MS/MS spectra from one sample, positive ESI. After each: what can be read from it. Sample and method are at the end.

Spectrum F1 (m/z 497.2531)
71.0494 78 C4H7O+
97.0649 101 C6H9O+
175.1121 290 C12H15O+
191.0342 616 C10H7O4+
192.8183 63
209.0450 999 C10H9O5+
233.0808 148 C13H13O4+
251.0920 412 C13H15O5+
279.1017 146 C18H15O3+
293.1534 75 C20H21O2+
297.1157 105
297.1484 75 C19H21O3+
315.1594 87 C19H23O4+ (C10H14O3 lost)
321.1487 587 C21H21O3+ (C8H16O4 lost)
325.1434 137 C20H21O4+ (C9H16O3 lost)
339.1599 568 C21H23O4+ (C8H14O3 lost)
340.1638 74
349.1801 81 C23H25O3+ (C6H12O4 lost)
367.1918 162 C23H27O4+ (C6H10O3 lost)
381.2073 373 C24H29O4+ (C5H8O3 lost)
385.1651 97 C22H25O6+ (C7H12O lost)
427.2138 243 C25H31O6+ (C4H6O lost)
ID: Tentative composition C29H37O7+. Confidence 0.55. RT = 326 s

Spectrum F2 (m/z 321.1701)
95.0859 60 C7H11+
97.0650 146 C6H9O+
99.0441 86 C5H7O2+
101.0601 56 C5H9O2+
111.0806 88 C7H11O+
113.0597 106 C6H9O2+
123.0808 77
125.0967 47 C8H13O+ (C10H12O4 lost)
139.0761 73 C8H11O2+ (C10H14O3 lost)
155.0704 51 C8H11O3+ (C10H14O2 lost)
177.0907 49 C11H13O2+ (C7H12O3 lost)
191.1077 68 C12H15O2+ (C6H10O3 lost)
193.0871 184 C11H13O3+ (C7H12O2 lost)
199.1701 94
205.0864 712 C12H13O3+ (C6H12O2 lost)
206.0897 47
219.1020 368 C13H15O3+ (C5H10O2 lost)
233.1539 182 C15H21O2+ (C3H4O3 lost)
247.0968 59 C14H15O4+ (C4H10O lost)
261.1490 999 C16H21O3+ (C2H4O2 lost)
262.1524 84
289.1453 87
ID: C18H25O5+; most likely C18H24O5 as [M+H]+. No structure assigned. Confidence 0.88. RT = 326 s

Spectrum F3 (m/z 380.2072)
59.0498 28
69.0339 28
71.0496 243 C4H7O+
97.0654 30
99.0442 61 C5H7O2+
123.0806 26
127.0394 682 C6H7O3+
128.0428 65
189.1271 39
191.0708 147 C11H11O3+ (C9H19NO3 lost)
193.0864 131 C11H13O3+ (C9H17NO3 lost)
219.0659 170 C12H11O4+ (C8H19NO2 lost)
233.1176 999 C14H17O3+ (C6H13NO3 lost)
234.1210 220
251.0921 195 C13H15O5+ (C7H15NO lost)
252.0964 39
261.1126 362 C15H17O4+ (C5H13NO2 lost)
261.1461 34
262.1163 101
265.1436 39
293.1390 159 C16H21O5+ (C4H9NO lost)
294.1424 48
ID: C20H30NO6+; most likely C20H26O6 as [M+NH4]+. No structure assigned. Confidence 0.77. RT = 327 s

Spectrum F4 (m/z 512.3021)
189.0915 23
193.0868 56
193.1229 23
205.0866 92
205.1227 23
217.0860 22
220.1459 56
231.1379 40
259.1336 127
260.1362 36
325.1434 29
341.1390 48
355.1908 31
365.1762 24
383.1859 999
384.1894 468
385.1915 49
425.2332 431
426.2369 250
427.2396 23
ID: Tentative formulas, best first: C30H42NO6+ (71% of fragment height). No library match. RT = 327 s

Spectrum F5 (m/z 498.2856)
51.9940 24
111.0816 26
142.8724 25
193.0865 47 C11H13O3+
193.1237 48 C12H17O2+
205.0862 63 C12H13O3+
205.1237 29
259.1330 113 C16H19O3+
383.1861 999 C23H27O5+ (C6H13NO lost)
383.2359 50
384.1908 122
425.2333 397 C26H33O5+ (C3H7NO lost)
426.2339 75
ID: Tentative composition C29H40NO6+. Confidence 0.62. RT = 328 s

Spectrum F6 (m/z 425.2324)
107.9672 68
170.8186 52
189.0912 112 C12H13O2+
205.0865 145 C12H13O3+
220.1460 58
231.1370 100
241.1216 54
259.1334 192 C16H19O3+ (C10H14O2 lost)
323.1286 109 C20H19O4+ (C6H14O lost)
328.1684 57
337.1427 189
341.1398 141 C20H21O5+ (C6H12 lost)
349.1445 77
355.1902 98
365.1738 223
366.1805 66
379.2247 72
383.1428 101
383.1864 999 C23H27O5+ (C3H6 lost)
384.1896 136
407.2228 363 C26H31O4+ (H2O lost)
425.2341 191 C26H33O5+ (precursor)
ID: Tentative composition C26H33O5+. Confidence 0.84. RT = 329 s

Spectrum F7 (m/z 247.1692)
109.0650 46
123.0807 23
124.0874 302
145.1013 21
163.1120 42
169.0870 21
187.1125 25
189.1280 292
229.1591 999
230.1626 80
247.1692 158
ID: Mass differences fit H2O to 229.1591. No confident formula. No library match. RT = 329 s

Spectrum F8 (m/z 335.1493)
67.0547 325 C5H7+
85.0650 641 C5H9O+
86.0683 50
95.0493 999 C6H7O+
95.0857 61 C7H11+
96.0526 93
97.0651 101 C6H9O+
101.0600 109 C5H9O2+
115.0756 81 C6H11O2+
123.0808 195
127.0757 574 C7H11O2+
128.0792 83
141.0549 76 C7H9O3+ (C11H14O3 lost)
155.0706 551 C8H11O3+ (C10H12O3 lost)
156.0737 112
179.0708 113 C10H11O3+ (C8H12O3 lost)
217.0864 52 C13H13O3+ (C5H10O3 lost)
233.1180 107 C14H17O3+ (C4H6O3 lost)
241.1232 116 C16H17O2+ (C2H6O4 lost)
245.1174 66 C15H17O3+ (C3H6O3 lost)
259.1330 289 C16H19O3+ (C2H4O3 lost)
287.1280 263 C17H19O4+ (CH4O2 lost)
ID: Tentative composition C18H23O6+. Confidence 0.55. RT = 331 s

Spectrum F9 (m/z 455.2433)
268.1456 272 C18H20O2+•
269.1494 87
307.1685 127
312.1712 197
313.1771 80
325.1802 85 C21H25O3+ (C6H10O3 lost)
326.1840 74
339.1956 70 C22H27O3+ (C5H8O3 lost)
349.2182 168
353.1740 180
354.1797 64
367.1906 840 C23H27O4+ (C4H8O2 lost)
367.2290 72
368.1938 422
395.2229 516 C25H31O4+ (C2H4O2 lost)
396.2264 249
409.2377 127 C26H33O4+ (CH2O2 lost)
412.1885 999 C24H28O6+•
413.1920 440
437.2324 532 C27H33O5+ (H2O lost)
438.2357 339
455.2441 133 C27H35O6+ (precursor)
ID: C27H35O6+; most likely C27H34O6 as [M+H]+. No structure assigned. Confidence 0.85. RT = 331 s

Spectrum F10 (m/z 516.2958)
71.0495 29
80.9524 20
109.0651 24
123.0803 25
217.1241 28
233.0818 26
262.0775 33
323.1650 69 C21H23O3+ (C8H19NO4 lost)
351.1587 34
353.1772 28
369.1700 92 C22H25O5+ (C7H17NO2 lost)
411.1806 322
412.1843 50
423.2192 149
432.1596 28
437.2358 27
438.2405 999 C27H34O5+•
439.2439 145
ID: C29H42NO7+; most likely C29H38O7 as [M+NH4]+. No structure assigned. Confidence 0.71. RT = 333 s

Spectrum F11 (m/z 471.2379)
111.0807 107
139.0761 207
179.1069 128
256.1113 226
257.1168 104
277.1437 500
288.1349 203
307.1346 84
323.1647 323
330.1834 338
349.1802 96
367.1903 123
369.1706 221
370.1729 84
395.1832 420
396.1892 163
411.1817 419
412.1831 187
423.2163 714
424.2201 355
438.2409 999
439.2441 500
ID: Tentative composition C27H35O7+. This ion alone may not settle the call. RT = 334 s

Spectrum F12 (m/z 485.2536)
151.0756 116 C9H11O2+
177.0910 101 C11H13O2+
189.0916 248 C12H13O2+
193.0866 368 C11H13O3+
193.1228 344 C12H17O2+
203.1067 94 C13H15O2+
205.0867 382 C12H13O3+
205.1228 143 C13H17O2+
217.0864 309 C13H13O3+
220.1464 295 C14H20O2+•
231.1027 147 C14H15O3+
231.1380 138 C15H19O2+
235.0968 223 C13H15O4+
241.1232 100 C16H17O2+
259.1333 999 C16H19O3+
260.1368 294
277.1444 413 C16H21O4+
278.1472 100
383.1854 340 C23H27O5+ (C5H10O2 lost)
384.1888 153
425.2327 381 C26H33O5+ (C2H4O2 lost)
426.2366 178
ID: C28H37O7+; most likely C28H36O7 as [M+H]+. No structure assigned. Confidence 0.89. RT = 334 s.
Possible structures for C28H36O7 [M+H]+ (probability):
CCCc1c(OCCCOc2ccc(C(C)=O)c(OC)c2CCC)ccc2c1OC(C(=O)O)CC2, p=39%
not listed, p=61%

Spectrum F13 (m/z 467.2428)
85.0285 85 C4H5O2+
111.0807 249 C7H11O+
139.0759 999 C8H11O2+
153.0914 254 C9H13O2+
163.0759 143 C10H11O2+
165.0919 117 C10H13O2+
175.0759 170 C11H11O2+
181.0863 244 C10H13O3+
193.0866 306 C11H13O3+
217.1229 164 C14H17O2+
219.1018 341 C13H15O3+
219.1376 82 C14H19O2+
233.1177 111 C14H17O3+
245.1179 140 C15H17O3+
261.1112 103
261.1486 120 C16H21O3+
275.1650 142 C17H23O3+ (C11H12O3 lost)
287.1649 123 C18H23O3+ (C10H12O3 lost)
289.1439 165 C17H21O4+ (C11H14O2 lost)
299.1284 91 C18H19O4+ (C10H16O2 lost)
301.1794 342
341.1756 146 C21H25O4+ (C7H10O2 lost)
ID: Tentative composition C28H35O6+. Confidence 0.56. RT = 339 s

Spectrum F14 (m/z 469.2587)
85.0287 124 C4H5O2+
111.0807 309 C7H11O+
139.0759 999 C8H11O2+
140.0792 116
153.0912 277 C9H13O2+
163.0753 197 C10H11O2+
165.0916 99 C10H13O2+
175.0759 125 C11H11O2+
181.0862 230 C10H13O3+
193.0872 317 C11H13O3+
217.1226 173 C14H17O2+
219.1021 281 C13H15O3+
243.1382 104 C16H19O2+
245.1183 112 C15H17O3+
261.1485 172 C16H21O3+
275.1646 92 C17H23O3+ (C11H14O3 lost)
287.1630 112
289.1437 109 C17H21O4+ (C11H16O2 lost)
301.1787 245
302.1837 186
328.1663 118
341.1748 116 C21H25O4+ (C7H12O2 lost)
ID: C28H37O6+; most likely C28H36O6 as [M+H]+. No structure assigned. This scan alone may not settle the call. Confidence 0.74. RT = 340 s

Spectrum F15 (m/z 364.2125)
85.0288 55 C4H5O2+
91.8896 54
95.0856 59 C7H11+
97.0287 999 C5H5O2+
97.0649 158 C6H9O+
98.0318 62
99.0443 62 C5H7O2+
101.0601 69 C5H9O2+
107.0859 177 C8H11+
109.0650 50 C7H9O+
109.1020 72 C8H13+
111.0444 623 C6H7O2+
115.0761 48 C6H11O2+
121.1018 39
123.0808 93
125.0966 229 C8H13O+
153.0913 799 C9H13O2+
169.0865 98 C9H13O3+ (C11H17NO2 lost)
181.0864 58 C10H13O3+ (C10H17NO2 lost)
199.0970 294 C10H15O4+ (C10H15NO lost)
297.2867 51
332.0123 48
ID: Tentative composition C20H30NO5+. Confidence 0.89. RT = 340 s

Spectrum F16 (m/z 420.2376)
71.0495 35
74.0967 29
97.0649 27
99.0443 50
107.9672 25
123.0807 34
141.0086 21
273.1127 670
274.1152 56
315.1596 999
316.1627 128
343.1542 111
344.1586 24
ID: Low-mass fragments fit 99.0443 C5H7O2+. Tentative formulas, best first: C23H34NO6+ (68% of fragment height). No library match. RT = 341 s

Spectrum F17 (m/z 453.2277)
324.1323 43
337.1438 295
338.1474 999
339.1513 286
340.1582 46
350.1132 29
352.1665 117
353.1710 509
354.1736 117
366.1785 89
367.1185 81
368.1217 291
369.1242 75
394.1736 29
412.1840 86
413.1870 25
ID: Tentative composition C27H33O6+. This scan alone may not settle the call. Some main peaks are unassigned, so the spectrum may be mixed. RT = 345 s

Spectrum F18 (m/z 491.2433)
177.0914 188 C11H13O2+
178.0953 28
239.0708 46 C15H11O3+
257.0812 999 C15H13O4+
258.0847 237
299.1286 71 C18H19O4+ (C12H16O2 lost)
300.1325 21
ID: C30H35O6+; most likely C30H34O6 as [M+H]+. No structure assigned. Confidence 0.76. RT = 346 s

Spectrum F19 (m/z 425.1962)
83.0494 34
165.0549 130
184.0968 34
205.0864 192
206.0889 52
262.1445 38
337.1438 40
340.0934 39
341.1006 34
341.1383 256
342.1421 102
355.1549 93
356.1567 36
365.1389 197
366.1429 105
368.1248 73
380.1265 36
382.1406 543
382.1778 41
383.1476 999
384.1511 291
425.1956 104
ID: Tentative composition C25H29O6+. RT = 348 s

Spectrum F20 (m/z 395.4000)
58.0657 578 C3H8N+
81.0701 41 C6H9+
84.0810 999 C5H10N+
85.0844 32
89.0599 41
123.1171 625 C9H15+
124.1203 33
133.0865 23
140.1438 25
256.2640 60 C16H34NO+ (C9H17N lost)
322.3105 184 C21H40NO+ (C4H11N lost)
323.3157 21
378.3731 86 C25H48NO+ (NH3 lost)
395.4008 177 C25H51N2O+ (precursor)
ID: Likely N-(2,2,6,6-tetramethylpiperidin-4-yl)hexadecanamide, CCCCCCCCCCCCCCCC(=O)NC1CC(C)(C)NC(C)(C)C1 or a close isomer (C25H50N2O, [M+H]+). Confidence 0.70. RT = 349 s.
Possible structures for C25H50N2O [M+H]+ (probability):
N-(2,2,6,6-tetramethylpiperidin-4-yl)hexadecanamide, CCCCCCCCCCCCCCCC(=O)NC1CC(C)(C)NC(C)(C)C1, p=70%
not listed, p=30%

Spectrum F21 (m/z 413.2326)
57.0704 253 C4H9+
85.0649 200 C5H9O+
107.9669 78
241.1236 65 C16H17O2+ (C9H16O3 lost)
251.1073 204 C17H15O2+ (C8H18O3 lost)
255.7157 57
269.0853 59
269.1173 999 C17H17O3+ (C8H16O2 lost)
270.1210 131
287.1289 136 C17H19O4+ (C8H14O lost)
311.1642 408 C20H23O3+ (C5H10O2 lost)
325.1778 78
326.1871 81
329.1753 140 C20H25O4+ (C5H8O lost)
348.6728 59
367.2267 223 C24H31O3+ (CH2O2 lost)
368.2343 444
369.2387 134
370.1782 436 C22H26O5+•
371.1837 70
395.2211 70
413.2334 127 C25H33O5+ (precursor)
ID: C25H33O5+; most likely C25H32O5 as [M+H]+. No structure assigned. Confidence 0.88. RT = 349 s

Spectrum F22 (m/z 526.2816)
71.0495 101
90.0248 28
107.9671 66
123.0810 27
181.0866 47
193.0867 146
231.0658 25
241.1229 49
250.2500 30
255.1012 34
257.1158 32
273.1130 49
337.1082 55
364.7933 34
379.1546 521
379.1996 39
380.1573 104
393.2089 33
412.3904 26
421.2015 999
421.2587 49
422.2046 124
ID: Low-mass fragments fit 71.0495 C4H7O+. Tentative formulas, best first: C30H40NO7+ (69% of fragment height). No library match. RT = 350 s

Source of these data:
Organism or sample type: Homo sapiens
Instrument: Q Exactive
Sample: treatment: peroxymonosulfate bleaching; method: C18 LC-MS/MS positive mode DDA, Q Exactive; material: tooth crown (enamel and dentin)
Title: phase 3 300 human teeth samples
